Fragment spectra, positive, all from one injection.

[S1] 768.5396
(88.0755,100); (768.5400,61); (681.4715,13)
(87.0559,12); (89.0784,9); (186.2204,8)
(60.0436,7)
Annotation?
By mass alone: 88.0755 C4H10NO+, 87.0559 C3H7N2O+, 60.0436 C2H6NO+. Observed at 430 s.

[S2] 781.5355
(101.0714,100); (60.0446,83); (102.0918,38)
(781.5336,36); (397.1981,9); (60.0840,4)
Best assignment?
By mass alone: 102.0918 C5H12NO+, 101.0714 C4H9N2O+, 60.0446 C2H6NO+. Observed at 432 s.

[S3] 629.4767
(629.4702,100) (C37H66NaO6+ precursor); (287.1973,49) (C17H28NaO2+); (373.2312,31) (C21H34NaO4+)
(257.2469,30) (C16H33O2+); (359.2959,7) (C24H39O2+); (373.8687,2)
What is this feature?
Tentative composition C37H66NaO6+. Observed at 434 s.

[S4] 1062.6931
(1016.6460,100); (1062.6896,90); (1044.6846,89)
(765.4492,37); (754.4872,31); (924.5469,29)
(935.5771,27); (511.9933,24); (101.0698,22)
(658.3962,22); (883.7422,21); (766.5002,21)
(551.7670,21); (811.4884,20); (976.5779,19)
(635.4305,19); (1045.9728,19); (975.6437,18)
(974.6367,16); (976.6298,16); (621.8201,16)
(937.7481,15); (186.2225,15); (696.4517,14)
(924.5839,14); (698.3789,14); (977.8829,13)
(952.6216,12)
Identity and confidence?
Mass differences fit H2O to 1044.6846, C2H6O to 1016.6460. By mass alone: 101.0698 C4H9N2O+. Observed at 435 s.

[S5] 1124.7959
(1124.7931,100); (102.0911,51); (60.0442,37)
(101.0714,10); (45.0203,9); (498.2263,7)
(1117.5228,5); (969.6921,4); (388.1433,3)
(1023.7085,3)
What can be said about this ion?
By mass alone: 101.0714 C4H9N2O+, 60.0442 C2H6NO+. Observed at 448 s.

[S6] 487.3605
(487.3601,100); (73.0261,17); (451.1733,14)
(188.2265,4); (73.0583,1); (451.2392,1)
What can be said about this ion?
Tentative composition C25H52NaO7+. A better scan would help confirm this. Observed at 453 s.

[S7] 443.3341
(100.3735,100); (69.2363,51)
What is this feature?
Tentative composition C23H48NaO6+. A better scan would help confirm this. Observed at 458 s.

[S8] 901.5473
(623.2477,100) (C35H35N4O7+); (901.5455,59) (C55H73N4O7+ precursor); (605.2358,22) (C35H33N4O6+)
(873.5463,16) (C54H73N4O6+ (CO lost)); (621.2411,10) (C36H35N3O7+•); (883.5206,5)
Identity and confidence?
Tentative composition C55H73N4O7+. A better scan would help confirm this. Observed at 460 s.
Structure candidates for C55H72N4O7 [M+H]+, most likely first: C=Cc1c(C)c2cc3nc(c4c5[nH]c(cc6nc(cc1[nH]2)C(C=O)=C6CC)c(C)c5C(=O)C4(O)C(=O)OC)C(CCC(=O)OCC=C(C)CCCC(C)CCCC(C)CCCC(C)C)C3C (0.13) | other (0.87)

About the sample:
Organism: Thapsia garganica
Preparation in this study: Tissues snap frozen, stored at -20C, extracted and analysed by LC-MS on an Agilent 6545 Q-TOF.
Dataset: Thapsia Chemical Defense
Tags: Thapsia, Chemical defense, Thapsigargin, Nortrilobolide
